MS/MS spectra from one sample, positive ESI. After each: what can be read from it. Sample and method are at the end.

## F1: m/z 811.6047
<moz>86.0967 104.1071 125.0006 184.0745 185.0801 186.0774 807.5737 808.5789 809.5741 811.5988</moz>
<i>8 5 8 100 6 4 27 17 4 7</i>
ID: Ion formula C46H85NO8P+; adduct and structure open. The selected precursor is its M+1 isotope peak. Retention 490 s.

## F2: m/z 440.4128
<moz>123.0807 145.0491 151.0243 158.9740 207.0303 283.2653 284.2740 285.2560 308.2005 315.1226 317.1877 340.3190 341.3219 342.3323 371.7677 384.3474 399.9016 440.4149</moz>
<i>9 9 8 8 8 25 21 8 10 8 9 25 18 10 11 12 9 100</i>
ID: By mass alone: 123.0807 C8H11O+. Retention 493 s.

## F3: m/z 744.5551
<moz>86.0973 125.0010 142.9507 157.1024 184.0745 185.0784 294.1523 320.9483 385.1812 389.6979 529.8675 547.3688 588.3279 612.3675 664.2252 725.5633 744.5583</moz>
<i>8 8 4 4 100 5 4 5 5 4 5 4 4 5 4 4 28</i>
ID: Ion formula C41H79NO8P+; adduct and structure open. Retention 501 s.

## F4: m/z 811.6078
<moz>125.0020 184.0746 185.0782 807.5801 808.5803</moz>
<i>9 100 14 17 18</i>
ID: Tentative composition C46H85NO8P+. The selected precursor is its M+1 isotope peak. Retention 489 s.

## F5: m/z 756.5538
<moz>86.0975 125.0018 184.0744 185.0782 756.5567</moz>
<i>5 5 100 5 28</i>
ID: Ion formula C42H79NO8P+; adduct and structure open. A better scan would help confirm this. Retention 482 s.

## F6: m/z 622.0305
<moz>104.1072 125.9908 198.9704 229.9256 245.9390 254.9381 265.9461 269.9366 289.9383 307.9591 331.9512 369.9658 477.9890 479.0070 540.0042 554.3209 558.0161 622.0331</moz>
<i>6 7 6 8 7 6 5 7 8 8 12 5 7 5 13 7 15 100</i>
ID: Neutral losses: CH2O2 + H2O to 558.0161. By mass alone: 104.1072 C5H14NO+. Retention 491 s.

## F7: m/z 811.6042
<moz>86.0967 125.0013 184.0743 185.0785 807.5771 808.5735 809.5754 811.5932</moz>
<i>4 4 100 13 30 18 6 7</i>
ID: Ion formula C46H85NO8P+; adduct and structure open. The selected precursor is its M+1 isotope peak. Retention 484 s.

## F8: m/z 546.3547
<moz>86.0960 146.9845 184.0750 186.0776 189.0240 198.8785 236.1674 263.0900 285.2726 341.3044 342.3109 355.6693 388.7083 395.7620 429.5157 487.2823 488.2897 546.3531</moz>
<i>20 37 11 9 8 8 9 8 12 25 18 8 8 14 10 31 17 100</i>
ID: Ion formula C26H54NNaO7P+; adduct and structure open. A better scan would help confirm this. Retention 482 s.

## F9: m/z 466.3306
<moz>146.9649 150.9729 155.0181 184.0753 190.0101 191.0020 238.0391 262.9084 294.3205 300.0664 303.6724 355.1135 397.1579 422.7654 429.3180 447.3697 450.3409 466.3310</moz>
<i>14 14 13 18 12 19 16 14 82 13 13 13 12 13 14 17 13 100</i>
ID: Ion formula C23H49NO6P+; adduct and structure open. A better scan would help confirm this. Retention 502 s.

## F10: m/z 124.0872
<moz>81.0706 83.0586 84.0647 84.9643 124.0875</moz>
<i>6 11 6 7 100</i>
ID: Tentative composition C6H10N3+. Retention 495 s.

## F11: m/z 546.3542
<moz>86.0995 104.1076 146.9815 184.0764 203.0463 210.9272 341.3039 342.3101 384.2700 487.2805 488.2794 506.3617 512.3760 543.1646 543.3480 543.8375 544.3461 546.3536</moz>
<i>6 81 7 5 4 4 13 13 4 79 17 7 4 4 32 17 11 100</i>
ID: A weak lead: LPC 18:0, C26H54NO7P, [M+Na]+. Estimated probability 0.51. Retention 493 s.
Peak formulas, by exact mass: m/z 104.1076 C5H14NO+; m/z 146.9815 C2H5NaO4P+; m/z 184.0764 C12H10NO+; m/z 341.3039 C21H41O3+; m/z 487.2805 C23H45NaO7P+ loss of C3H9N; m/z 506.3617 C26H53NO6P+ loss of HNaO

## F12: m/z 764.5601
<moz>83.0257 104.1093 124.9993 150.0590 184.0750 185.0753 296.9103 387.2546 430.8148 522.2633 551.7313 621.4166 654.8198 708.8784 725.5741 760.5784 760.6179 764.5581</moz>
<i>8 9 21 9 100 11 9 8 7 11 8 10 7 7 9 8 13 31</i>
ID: Likely the lipid PC O-36:6 (C44H78NO7P, [M+H]+). Estimated probability 0.75. Retention 498 s.
Peak formulas, by exact mass: m/z 124.9993 C2H6O4P+; m/z 184.0750 C12H10NO+; m/z 387.2546 C24H35O4+; m/z 764.5581 C44H79NO7P+ precursor

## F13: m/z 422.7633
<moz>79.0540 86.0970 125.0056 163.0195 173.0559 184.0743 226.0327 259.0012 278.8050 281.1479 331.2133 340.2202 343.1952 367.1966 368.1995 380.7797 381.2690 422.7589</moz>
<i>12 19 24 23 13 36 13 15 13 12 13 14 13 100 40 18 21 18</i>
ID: By mass alone: 86.0970 C5H12N+, 79.0540 C6H7+. Retention 506 s.

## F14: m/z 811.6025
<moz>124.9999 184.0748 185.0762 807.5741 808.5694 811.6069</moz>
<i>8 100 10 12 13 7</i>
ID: Likely the lipid PC 38:4 (C46H84NO8P, [M+H]+). The selected precursor is its M+1 isotope peak. Estimated probability 0.86. Retention 484 s.

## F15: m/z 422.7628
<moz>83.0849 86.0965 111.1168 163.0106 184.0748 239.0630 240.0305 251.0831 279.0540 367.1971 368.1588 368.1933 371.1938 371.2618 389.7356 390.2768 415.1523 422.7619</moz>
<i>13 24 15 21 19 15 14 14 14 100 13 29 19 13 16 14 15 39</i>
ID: By mass alone: 111.1168 C8H15+, 86.0965 C5H12N+, 83.0849 C6H11+. Retention 511 s.

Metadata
Mass spectrometer: maXis 4G
Study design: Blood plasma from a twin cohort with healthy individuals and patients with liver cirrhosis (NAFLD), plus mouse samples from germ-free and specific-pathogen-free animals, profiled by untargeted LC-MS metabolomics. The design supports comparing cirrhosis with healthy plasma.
Sample metadata: run type: blank
Data set: Nobel twin study blood plasma
